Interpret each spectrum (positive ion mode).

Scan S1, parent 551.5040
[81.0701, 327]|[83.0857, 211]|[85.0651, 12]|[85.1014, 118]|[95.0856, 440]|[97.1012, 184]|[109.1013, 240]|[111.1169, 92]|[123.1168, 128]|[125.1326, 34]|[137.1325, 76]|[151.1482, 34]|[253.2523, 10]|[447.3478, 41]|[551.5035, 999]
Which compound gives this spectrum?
Tentative composition C35H67O4+. Class: Glycerolipids. tR 5.6 min.
Annotated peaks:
- m/z 81.0701 C6H9+
- m/z 83.0857 C6H11+
- m/z 85.1014 C6H13+
- m/z 95.0856 C7H11+
- m/z 97.1012 C7H13+
- m/z 109.1013 C8H13+
- m/z 111.1169 C8H15+
- m/z 123.1168 C9H15+
- m/z 125.1326 C9H17+
- m/z 137.1325 C10H17+
- m/z 151.1482 C11H19+
- m/z 551.5035 precursor

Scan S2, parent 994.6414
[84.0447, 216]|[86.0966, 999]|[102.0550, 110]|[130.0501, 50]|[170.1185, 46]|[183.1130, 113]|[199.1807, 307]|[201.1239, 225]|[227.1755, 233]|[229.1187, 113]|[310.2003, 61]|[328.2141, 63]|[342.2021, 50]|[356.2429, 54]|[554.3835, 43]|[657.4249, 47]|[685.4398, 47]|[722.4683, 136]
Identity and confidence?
Ion C50H88N7O13+, likely [M+H]+ of C50H87N7O13; structure open. Class: Peptidomimetics. tR 5.6 min.
Annotated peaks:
- m/z 84.0447 C4H6NO+
- m/z 86.0966 C5H12N+
- m/z 102.0550 C4H8NO2+
- m/z 130.0501 C5H8NO3+
- m/z 170.1185 C9H16NO2+
- m/z 183.1130 C9H15N2O2+
- m/z 199.1807 C11H23N2O+
- m/z 201.1239 C9H17N2O3+
- m/z 227.1755 C12H23N2O2+
- m/z 229.1187 C10H17N2O4+
- m/z 328.2141 C18H26N5O+
- m/z 342.2021 C16H28N3O5+
- m/z 356.2429 C19H34NO5+
- m/z 685.4398 C34H61N4O10+
Ranked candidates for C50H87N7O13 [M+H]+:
- 0.08 CC(C)CCCCCCCCC1CC(=O)NC(CCC(=O)O)C(=O)NC(CC(C)C)C(=O)NC(CC(C)C)C(=O)NC(C)C(=O)NC(CC(=O)O)C(=O)NC(CC(C)C)C(=O)NC(CC(C)C)C(=O)O1 (in silico)
- 0.03 CCCCCCCCCCCC1CC(=O)NC(CCC(=O)O)C(=O)NC(CC(C)C)C(=O)NC(CC(C)C)C(=O)NC(C)C(=O)NC(CC(=O)O)C(=O)NC(CC(C)C)C(=O)NC(CC(C)C)C(=O)O1 (in silico)
- 0.89 something else

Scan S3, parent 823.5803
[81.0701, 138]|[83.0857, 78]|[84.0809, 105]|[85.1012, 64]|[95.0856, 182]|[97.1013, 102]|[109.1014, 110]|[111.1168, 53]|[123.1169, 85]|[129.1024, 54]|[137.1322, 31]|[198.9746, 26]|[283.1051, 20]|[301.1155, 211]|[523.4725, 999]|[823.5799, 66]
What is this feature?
Tentatively CCCCCCCCCCCCCCC(=O)OCC(COP(=O)(O)OCC(O)COC(=O)C(N)CCCCN)OC(=O)CCCCCCCCCCCCCC or a related isomer (C42H83N2O11P, [M+H]+). Class: Glycerophospholipids. tR 5.5 min.
Annotated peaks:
- m/z 81.0701 C6H9+
- m/z 83.0857 C6H11+
- m/z 84.0809 C5H10N+
- m/z 85.1012 C6H13+
- m/z 95.0856 C7H11+
- m/z 97.1013 C7H13+
- m/z 109.1014 C8H13+
- m/z 111.1168 C8H15+
- m/z 123.1169 C9H15+
- m/z 129.1024 C6H13N2O+
- m/z 523.4725 C33H63O4+
- m/z 823.5799 precursor
Ranked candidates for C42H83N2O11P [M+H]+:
- 0.32 CCCCCCCCCCCCCCC(=O)OCC(COP(=O)(O)OCC(O)COC(=O)C(N)CCCCN)OC(=O)CCCCCCCCCCCCCC
- 0.06 CC(C)CCCCCCCCCCCC(=O)OCC(COP(=O)(O)OCC(O)COC(=O)C(N)CCCCN)OC(=O)CCCCCCCCCCCC(C)C (in silico)
- 0.62 something else

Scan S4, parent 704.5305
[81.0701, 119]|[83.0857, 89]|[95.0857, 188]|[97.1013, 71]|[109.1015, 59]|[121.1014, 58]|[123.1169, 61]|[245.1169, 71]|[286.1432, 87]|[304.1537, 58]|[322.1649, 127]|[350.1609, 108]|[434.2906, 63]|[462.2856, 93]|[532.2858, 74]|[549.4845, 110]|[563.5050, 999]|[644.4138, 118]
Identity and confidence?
Tentative composition C38H74NO10+. The call may need more than this one scan. tR 5.6 min.
Annotated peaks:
- m/z 81.0701 C6H9+
- m/z 83.0857 C6H11+
- m/z 95.0857 C7H11+
- m/z 97.1013 C7H13+
- m/z 109.1015 C8H13+
- m/z 121.1014 C9H13+
- m/z 123.1169 C9H15+
- m/z 245.1169 C15H17O3+
- m/z 286.1432 C17H20NO3+
- m/z 304.1537 C17H22NO4+
- m/z 322.1649 C17H24NO5+
- m/z 350.1609 C18H24NO6+
- m/z 563.5050 C36H67O4+ (C2H7NO6 lost)
Ranked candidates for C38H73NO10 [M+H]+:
- 0.44 Alpha-Galactouronosylceramide II, CCCCCCCCCCCCCCCC(O)C(COC1OC(C(=O)O)C(O)C(O)C1O)NC(=O)C(O)CCCCCCCCCCCC
- 0.56 something else

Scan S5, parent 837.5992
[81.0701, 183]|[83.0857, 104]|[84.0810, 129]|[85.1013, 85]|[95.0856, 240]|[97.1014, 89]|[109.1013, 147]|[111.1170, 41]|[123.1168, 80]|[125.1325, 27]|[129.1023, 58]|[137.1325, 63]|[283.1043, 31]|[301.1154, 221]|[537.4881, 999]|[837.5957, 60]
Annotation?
Ion C43H86N2O11P+, likely [M+H]+ of C43H85N2O11P; structure open. Class: Glycerophospholipids. tR 5.5 min.
Annotated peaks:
- m/z 81.0701 C6H9+
- m/z 83.0857 C6H11+
- m/z 84.0810 C5H10N+
- m/z 85.1013 C6H13+
- m/z 95.0856 C7H11+
- m/z 97.1014 C7H13+
- m/z 109.1013 C8H13+
- m/z 111.1170 C8H15+
- m/z 123.1168 C9H15+
- m/z 129.1023 C6H13N2O+
- m/z 137.1325 C10H17+
- m/z 537.4881 C34H65O4+
- m/z 837.5957 precursor
Ranked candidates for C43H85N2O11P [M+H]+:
- 0.17 CCCCCCCCCCCCCCCC(=O)OC(COC(=O)CCCCCCCCCCCCCC)COP(=O)(O)OCC(O)COC(=O)C(N)CCCCN
- 0.06 CCCCCCCCCCCCCCCC(=O)OCC(COP(=O)(O)OCC(O)COC(=O)C(N)CCCCN)OC(=O)CCCCCCCCCCCCCC (in silico)
- 0.77 something else

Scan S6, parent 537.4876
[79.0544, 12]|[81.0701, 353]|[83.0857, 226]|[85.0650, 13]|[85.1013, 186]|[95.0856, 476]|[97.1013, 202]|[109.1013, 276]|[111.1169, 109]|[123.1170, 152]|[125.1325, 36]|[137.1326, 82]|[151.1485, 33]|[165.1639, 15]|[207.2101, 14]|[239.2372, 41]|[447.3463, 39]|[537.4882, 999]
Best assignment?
Formula candidates: C34H65O4+ 0.89. If C34H65O4+: main product ions: 239.2372 C16H31O+, 151.1485 C11H19+, 137.1326 C10H17+, 125.1325 C9H17+, 123.1170 C9H15+, 111.1169 C8H15+, 109.1013 C8H13+, 97.1013 C7H13+, 95.0856 C7H11+, 85.1013 C6H13+, 83.0857 C6H11+, 81.0701 C6H9+. tR 5.5 min.

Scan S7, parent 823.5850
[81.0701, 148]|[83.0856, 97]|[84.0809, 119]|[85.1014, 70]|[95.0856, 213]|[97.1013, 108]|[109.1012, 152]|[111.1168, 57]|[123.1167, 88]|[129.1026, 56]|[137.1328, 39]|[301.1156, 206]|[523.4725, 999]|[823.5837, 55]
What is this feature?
Tentatively CCCCCCCCCCCCCCC(=O)OCC(COP(=O)(O)OCC(O)COC(=O)C(N)CCCCN)OC(=O)CCCCCCCCCCCCCC or a related isomer (C42H83N2O11P, [M+H]+). Class: Glycerophospholipids. tR 5.6 min.
Annotated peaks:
- m/z 81.0701 C6H9+
- m/z 83.0856 C6H11+
- m/z 84.0809 C5H10N+
- m/z 85.1014 C6H13+
- m/z 95.0856 C7H11+
- m/z 97.1013 C7H13+
- m/z 109.1012 C8H13+
- m/z 111.1168 C8H15+
- m/z 123.1167 C9H15+
- m/z 129.1026 C6H13N2O+
- m/z 523.4725 C33H63O4+
- m/z 823.5837 precursor
Ranked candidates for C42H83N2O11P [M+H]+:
- 0.32 CCCCCCCCCCCCCCC(=O)OCC(COP(=O)(O)OCC(O)COC(=O)C(N)CCCCN)OC(=O)CCCCCCCCCCCCCC
- 0.06 CC(C)CCCCCCCCCCCC(=O)OCC(COP(=O)(O)OCC(O)COC(=O)C(N)CCCCN)OC(=O)CCCCCCCCCCCC(C)C (in silico)
- 0.62 something else

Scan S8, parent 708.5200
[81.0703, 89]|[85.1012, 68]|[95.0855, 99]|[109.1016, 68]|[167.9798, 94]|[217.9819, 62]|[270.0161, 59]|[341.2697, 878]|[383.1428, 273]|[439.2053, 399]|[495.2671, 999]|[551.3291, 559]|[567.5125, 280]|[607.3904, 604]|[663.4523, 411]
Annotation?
By mass alone: 109.1016 C8H13+, 95.0855 C7H11+, 85.1012 C6H13+, 81.0703 C6H9+. tR 5.6 min.

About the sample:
Organism: Bacillus subtilis
Acquired on: Q Exactive
Medium: LB
Data set: Bacilus subtilis fungus interaction II
Keywords: B. subtilis, non-targted metabolomics, Microbe-Microbe interaction, Chemical Ecology
